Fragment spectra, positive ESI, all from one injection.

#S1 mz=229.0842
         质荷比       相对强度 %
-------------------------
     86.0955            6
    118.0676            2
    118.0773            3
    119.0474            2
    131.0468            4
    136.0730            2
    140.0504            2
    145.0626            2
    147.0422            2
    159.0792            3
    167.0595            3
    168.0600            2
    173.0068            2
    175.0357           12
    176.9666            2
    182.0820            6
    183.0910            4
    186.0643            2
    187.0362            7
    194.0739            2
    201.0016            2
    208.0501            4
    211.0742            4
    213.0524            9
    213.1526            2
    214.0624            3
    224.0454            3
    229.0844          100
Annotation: Losses from the precursor: C3H6 to 187.0362. Small ions: 86.0955 C5H12N+. Commonly read as 86.0955 (leucine or isoleucine immonium), though other structures fit. Retention 1.7 min.

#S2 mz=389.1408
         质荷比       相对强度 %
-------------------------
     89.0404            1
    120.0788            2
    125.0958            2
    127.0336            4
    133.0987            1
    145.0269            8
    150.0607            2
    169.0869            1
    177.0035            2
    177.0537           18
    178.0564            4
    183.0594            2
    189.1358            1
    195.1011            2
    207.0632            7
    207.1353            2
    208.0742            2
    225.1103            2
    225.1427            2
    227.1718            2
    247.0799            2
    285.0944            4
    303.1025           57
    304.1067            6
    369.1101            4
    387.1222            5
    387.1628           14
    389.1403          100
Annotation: Ion C15H26NaO10+, likely [M+Na]+ of C15H26O10; structure open. (p = 0.76). Retention 1.7 min.
Fragment ions: 125.0958 C8H13O+; 145.0269 C9H5O2+; 177.0537 C10H9O3+; 207.0632 C11H11O4+ loss of C4H15NaO6; 389.1403 precursor

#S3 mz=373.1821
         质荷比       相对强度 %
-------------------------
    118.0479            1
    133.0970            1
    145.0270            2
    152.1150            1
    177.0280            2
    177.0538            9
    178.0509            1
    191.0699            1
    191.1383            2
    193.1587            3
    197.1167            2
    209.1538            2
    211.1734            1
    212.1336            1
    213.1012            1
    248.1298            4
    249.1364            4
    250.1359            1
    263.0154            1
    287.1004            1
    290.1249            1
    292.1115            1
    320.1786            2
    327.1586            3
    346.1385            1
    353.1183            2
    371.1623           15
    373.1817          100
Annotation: Tentative composition C16H30NaO8+. Another ion of the same compound would help confirm this. Retention 1.7 min.

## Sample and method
Organism: Citrus sinensis
Instrument: maXis 4G
Preparation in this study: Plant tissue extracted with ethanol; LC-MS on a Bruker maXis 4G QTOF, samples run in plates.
Sample: strain: Parson Brown; genotype: rootstock: Sour Orange; material: Roots; hlb disease rating: 2; health: Unclassified
Title: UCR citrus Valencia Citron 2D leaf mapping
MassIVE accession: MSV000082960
